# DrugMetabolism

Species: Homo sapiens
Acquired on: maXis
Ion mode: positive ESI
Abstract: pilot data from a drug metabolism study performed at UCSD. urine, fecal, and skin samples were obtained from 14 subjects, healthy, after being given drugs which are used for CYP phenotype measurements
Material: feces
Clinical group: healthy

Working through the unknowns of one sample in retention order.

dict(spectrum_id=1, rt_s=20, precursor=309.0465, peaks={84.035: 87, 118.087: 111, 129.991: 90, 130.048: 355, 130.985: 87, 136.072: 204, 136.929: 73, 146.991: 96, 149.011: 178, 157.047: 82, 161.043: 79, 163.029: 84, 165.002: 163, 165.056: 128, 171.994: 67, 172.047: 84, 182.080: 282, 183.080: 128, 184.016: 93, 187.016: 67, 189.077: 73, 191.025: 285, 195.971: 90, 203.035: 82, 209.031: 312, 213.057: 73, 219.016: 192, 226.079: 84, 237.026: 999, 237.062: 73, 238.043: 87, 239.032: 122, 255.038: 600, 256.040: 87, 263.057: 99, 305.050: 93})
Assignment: Small ions: 118.087 C5H12NO2+. Tentative formulas, best first: C7H15N2NaO8P+ (86% of fragment height).

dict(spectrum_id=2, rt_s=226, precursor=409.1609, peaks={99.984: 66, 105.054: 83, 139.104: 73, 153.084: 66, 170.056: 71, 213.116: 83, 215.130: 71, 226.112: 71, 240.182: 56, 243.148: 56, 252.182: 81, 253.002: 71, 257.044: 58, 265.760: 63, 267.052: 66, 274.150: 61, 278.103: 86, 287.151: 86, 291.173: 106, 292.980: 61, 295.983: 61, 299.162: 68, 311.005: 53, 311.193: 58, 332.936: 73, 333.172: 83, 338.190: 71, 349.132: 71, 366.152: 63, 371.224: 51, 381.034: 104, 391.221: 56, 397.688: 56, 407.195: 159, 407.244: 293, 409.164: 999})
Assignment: Precursor loses HNCO to 366.152. Small ions: 105.054 C4H9O3+.

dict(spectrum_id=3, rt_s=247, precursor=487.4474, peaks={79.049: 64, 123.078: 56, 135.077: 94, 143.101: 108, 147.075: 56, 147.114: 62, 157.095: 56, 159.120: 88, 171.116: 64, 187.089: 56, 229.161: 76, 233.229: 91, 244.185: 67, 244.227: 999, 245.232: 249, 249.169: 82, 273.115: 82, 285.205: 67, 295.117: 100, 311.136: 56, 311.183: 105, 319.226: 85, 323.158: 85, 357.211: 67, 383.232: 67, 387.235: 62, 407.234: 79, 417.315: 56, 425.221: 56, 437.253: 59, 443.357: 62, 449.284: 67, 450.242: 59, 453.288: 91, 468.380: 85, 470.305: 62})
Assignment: Tentatively N-lauroylethanolamine, CCCCCCCCCCCC(=O)NCCO or a related isomer (C14H29NO2, [2M+H]+). This ion alone may not settle the call.
Peak assignments: 123.078: C3H11N2O3+; 135.077: C4H11N2O3+; 147.075: C5H11N2O3+; 157.095: C7H13N2O2+; 171.116: C13H15+; 244.227: C14H30NO2+
